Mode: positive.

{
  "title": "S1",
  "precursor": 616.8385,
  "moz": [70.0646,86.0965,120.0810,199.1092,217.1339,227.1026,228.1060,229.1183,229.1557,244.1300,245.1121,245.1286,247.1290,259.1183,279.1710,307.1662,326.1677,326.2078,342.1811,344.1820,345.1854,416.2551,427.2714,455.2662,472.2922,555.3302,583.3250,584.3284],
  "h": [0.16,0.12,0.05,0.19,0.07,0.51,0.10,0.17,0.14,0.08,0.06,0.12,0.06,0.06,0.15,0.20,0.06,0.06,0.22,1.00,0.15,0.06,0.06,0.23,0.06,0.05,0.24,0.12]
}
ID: By mass alone: 86.0965 C5H12N+, 70.0646 C4H8N+. Possible markers: 70.0646 (proline immonium). No confident formula. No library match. Retention time: 1365 s.

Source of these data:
Instrument: maXis
Preparation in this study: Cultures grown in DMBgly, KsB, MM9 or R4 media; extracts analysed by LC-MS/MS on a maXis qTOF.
Medium: MM9
Run type: medium control
Dataset: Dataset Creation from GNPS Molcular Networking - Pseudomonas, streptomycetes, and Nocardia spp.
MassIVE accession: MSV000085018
